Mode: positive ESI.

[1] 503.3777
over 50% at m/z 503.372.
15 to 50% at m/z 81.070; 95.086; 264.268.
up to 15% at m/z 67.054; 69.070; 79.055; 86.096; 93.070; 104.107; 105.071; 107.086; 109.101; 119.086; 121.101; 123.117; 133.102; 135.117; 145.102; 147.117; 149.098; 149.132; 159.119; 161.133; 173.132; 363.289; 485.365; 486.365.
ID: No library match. No confident formula. By mass alone: 135.117 C10H15+, 121.101 C9H13+, 109.101 C8H13+, 107.086 C8H11+, 104.107 C5H14NO+, 95.086 C7H11+, 93.070 C7H9+, 81.070 C6H9+. RT = 308 s

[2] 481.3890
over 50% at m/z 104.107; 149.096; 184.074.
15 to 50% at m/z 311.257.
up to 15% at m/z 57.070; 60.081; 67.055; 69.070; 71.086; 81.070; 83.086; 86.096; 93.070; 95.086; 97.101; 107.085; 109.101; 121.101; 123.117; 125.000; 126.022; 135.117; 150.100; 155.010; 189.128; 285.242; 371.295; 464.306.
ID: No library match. No confident formula. By mass alone: 109.101 C8H13+, 104.107 C5H14NO+, 95.086 C7H11+, 86.096 C5H12N+, 81.070 C6H9+, 69.070 C5H9+. RT = 309 s

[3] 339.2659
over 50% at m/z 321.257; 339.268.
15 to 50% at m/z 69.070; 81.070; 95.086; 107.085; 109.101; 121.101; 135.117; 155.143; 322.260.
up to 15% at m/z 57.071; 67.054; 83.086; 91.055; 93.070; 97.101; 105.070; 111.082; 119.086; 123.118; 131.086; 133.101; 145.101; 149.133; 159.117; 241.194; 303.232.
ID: Composition C24H35O+; not identified further. A better scan would help confirm this. Confidence 0.97. RT = 309 s

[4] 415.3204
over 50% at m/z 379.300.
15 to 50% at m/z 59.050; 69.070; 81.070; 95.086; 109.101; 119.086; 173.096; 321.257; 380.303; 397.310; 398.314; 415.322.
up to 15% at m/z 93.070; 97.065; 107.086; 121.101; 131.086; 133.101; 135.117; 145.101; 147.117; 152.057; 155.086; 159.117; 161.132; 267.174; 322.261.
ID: Ion formula probably C27H43O3+. Confidence 0.89. RT = 314 s.
Chance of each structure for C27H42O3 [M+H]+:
  CC(C=CCC(C)(C)O)C1CCC2C3=CC=C4CC(O)CC(O)C4(C)C3CCC21C: 0.07
  CC(C=CCC(C)(C)O)C1CCC2C3C(=O)C=C4CC(O)CCC4(C)C3CCC12C: 0.04
  CC1=C(C=CC2=CCCC3(C)C2CCC3C(C)CCCC(C)(C)O)CC(O)CC1=O: 0.04
  other: 0.85

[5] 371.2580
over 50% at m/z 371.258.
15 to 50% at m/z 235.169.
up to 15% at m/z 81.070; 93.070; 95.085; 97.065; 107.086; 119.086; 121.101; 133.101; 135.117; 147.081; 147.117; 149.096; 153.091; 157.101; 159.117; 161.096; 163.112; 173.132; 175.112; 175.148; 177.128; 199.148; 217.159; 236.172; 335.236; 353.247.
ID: Likely 3-oxochola-4,6-dien-24-oate, CC(CCC(=O)O)C1CCC2C3C=CC4=CC(=O)CCC4(C)C3CCC12C (C24H34O3, [M+H]+). Class: Steroids and steroid derivatives. Confidence 0.86. RT = 315 s.
Chance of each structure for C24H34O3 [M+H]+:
  3-oxochola-4,6-dien-24-oate, CC(CCC(=O)O)C1CCC2C3C=CC4=CC(=O)CCC4(C)C3CCC12C: 0.86
  C=CCC1CC2=CC(=O)CCC2(C)C2CCC3(C)C(CC(=O)O)CCC3C12: 0.03
  other: 0.11

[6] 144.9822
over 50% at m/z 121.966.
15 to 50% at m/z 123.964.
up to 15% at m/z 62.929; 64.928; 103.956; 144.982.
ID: Reads as inorganic or metal-containing ion. Confidence 0.80. RT = 316 s

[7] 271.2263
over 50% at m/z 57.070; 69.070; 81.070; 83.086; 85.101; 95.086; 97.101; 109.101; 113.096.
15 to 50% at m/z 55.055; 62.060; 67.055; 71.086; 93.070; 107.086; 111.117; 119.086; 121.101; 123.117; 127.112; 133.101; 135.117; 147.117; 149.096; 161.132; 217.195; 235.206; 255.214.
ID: Ion C16H31O3+, likely [M+H]+ of C16H30O3; structure open. Confidence 0.90. RT = 318 s.
Chance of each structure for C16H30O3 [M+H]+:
  10-keto palmitic acid, CCCCCCC(=O)CCCCCCCCC(=O)O: 0.30
  other: 0.70

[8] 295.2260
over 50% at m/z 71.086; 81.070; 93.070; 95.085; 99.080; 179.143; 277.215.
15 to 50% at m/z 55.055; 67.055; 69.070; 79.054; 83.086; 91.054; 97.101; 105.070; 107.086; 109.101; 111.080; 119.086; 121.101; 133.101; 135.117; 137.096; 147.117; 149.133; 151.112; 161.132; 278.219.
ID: Ion C18H31O3+, likely [M+H]+ of C18H30O3; structure open. Class: Fatty Acyls. Confidence 0.97. RT = 319 s

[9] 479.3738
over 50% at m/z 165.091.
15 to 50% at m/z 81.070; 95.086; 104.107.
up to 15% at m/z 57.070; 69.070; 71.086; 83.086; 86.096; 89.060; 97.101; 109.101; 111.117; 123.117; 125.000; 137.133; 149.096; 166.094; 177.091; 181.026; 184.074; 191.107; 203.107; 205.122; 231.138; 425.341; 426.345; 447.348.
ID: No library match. No confident formula. Neutral losses: 3 H2O to 425.341. By mass alone: 137.133 C10H17+, 123.117 C9H15+, 109.101 C8H13+, 104.107 C5H14NO+, 95.086 C7H11+, 86.096 C5H12N+, 81.070 C6H9+, 69.070 C5H9+. RT = 319 s

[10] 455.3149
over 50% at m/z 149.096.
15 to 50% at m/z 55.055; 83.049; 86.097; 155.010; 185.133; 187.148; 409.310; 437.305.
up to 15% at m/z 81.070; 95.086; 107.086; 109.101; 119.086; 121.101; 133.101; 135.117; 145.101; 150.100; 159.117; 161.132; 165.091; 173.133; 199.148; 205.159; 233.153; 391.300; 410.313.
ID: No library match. No confident formula. Neutral losses: H2O to 437.305, CH2O2 to 409.310, CH2O2 + H2O to 391.300. By mass alone: 161.132 C12H17+, 121.101 C9H13+, 119.086 C9H11+, 109.101 C8H13+, 107.086 C8H11+, 95.086 C7H11+, 86.097 C5H12N+, 55.055 C4H7+. RT = 320 s

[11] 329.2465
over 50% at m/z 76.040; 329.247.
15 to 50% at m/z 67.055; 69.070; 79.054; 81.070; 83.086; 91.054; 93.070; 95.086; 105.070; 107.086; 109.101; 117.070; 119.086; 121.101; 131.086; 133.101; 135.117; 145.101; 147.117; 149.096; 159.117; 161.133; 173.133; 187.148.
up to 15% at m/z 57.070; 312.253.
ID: Fragment formulas: 131.086 C10H11+, 95.086 C7H11+, 81.070 C6H9+. Composition C22H33O2+; not identified further. Confidence 1.00. RT = 321 s

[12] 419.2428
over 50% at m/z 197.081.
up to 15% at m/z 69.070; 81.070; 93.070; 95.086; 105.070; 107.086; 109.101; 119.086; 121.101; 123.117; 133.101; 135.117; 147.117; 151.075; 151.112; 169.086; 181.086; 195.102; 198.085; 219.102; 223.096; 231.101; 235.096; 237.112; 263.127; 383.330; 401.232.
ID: Ion C24H35O6+, likely [M+H]+ of C24H34O6; structure open. Class: Prenol lipids. Confidence 0.84. RT = 322 s.
Chance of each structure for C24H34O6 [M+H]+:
  COC1=C(OC)C(=O)C(CC=C(C)CCC=C(C)CCCC(C)C(=O)O)=C(C)C1=O (in silico): 0.11
  other: 0.89

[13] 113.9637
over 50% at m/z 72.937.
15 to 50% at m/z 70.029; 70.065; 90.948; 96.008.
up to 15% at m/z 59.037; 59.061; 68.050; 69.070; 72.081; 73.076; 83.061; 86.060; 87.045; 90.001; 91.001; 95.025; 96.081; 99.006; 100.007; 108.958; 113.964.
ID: Probably not a sample metabolite as such: iron adduct ion, FeC2H4NO+. A better scan would help confirm this. Confidence 0.95. RT = 322 s

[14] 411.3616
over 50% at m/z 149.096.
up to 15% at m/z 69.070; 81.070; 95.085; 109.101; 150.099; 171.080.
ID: Ion C29H47O+, likely [M+H]+ of C29H46O; structure open. Class: Prenol lipids. Confidence 0.81. RT = 323 s.
Chance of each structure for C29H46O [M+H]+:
  CC(C)=CCCC(C)CCCC(C)=CCCC1(C)CCc2cc(C)c(C)c(C)c2O1: 0.13
  CC(C)=CCCC(C)=CCCC(C)CCCC1(C)CCc2c(C)cc(C)c(C)c2O1 (in silico): 0.07
  other: 0.80

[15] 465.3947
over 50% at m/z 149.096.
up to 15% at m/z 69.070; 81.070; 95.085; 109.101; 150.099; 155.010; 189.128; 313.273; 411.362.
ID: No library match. Candidate ion formulas, none certain: C29H53O4+ 0.37. By mass alone: 81.070 C6H9+. RT = 323 s

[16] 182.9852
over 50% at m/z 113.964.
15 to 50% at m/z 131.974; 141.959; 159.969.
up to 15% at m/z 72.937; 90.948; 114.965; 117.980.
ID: Reads as inorganic or metal-containing ion. Confidence 0.80. RT = 324 s

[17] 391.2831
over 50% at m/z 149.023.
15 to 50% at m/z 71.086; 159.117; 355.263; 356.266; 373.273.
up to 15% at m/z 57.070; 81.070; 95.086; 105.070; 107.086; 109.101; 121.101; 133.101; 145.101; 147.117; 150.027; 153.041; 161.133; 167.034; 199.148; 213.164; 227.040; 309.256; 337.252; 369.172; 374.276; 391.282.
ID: Composition C24H39O4+; not identified further. A better scan would help confirm this. Confidence 0.98. RT = 324 s

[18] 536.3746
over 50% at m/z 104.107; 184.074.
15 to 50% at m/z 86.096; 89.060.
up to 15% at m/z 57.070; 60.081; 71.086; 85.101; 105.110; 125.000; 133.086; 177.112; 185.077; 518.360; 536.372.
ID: A weak lead: LPC 19:1, C27H54NO7P, [M+H]+. A better scan would help confirm this. Confidence 0.59. RT = 324 s

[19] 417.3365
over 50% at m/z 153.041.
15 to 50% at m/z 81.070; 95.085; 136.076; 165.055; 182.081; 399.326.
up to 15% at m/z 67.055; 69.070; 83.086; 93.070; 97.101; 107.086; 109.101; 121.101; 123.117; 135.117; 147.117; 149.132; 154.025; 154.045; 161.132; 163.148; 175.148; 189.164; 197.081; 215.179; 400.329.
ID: Assigned ions: 399.326 C27H43O2+, 165.055 C9H9O3+, 135.117 C10H15+, 109.101 C8H13+, 95.085 C7H11+, 81.070 C6H9+. Composition C27H45O3+; not identified further. RT = 324 s

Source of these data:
Sample origin: Mus musculus
Acquired on: Q-Exactive
Preparation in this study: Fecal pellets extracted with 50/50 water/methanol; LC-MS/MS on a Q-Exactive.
Cage: 10
Setting: In chamber
Dose: 4 weeks
Time: collection 9
Material: feces
Genotype: LDLR knockout
Extract: 50/50 water/methanol
Treatment: intermittent hypoxia (IHH)
Latitude and longitude as deposited: 32.84 N, 117.26 W
Medium: high-fat diet
Data set: Mouse Fecal Metabolites
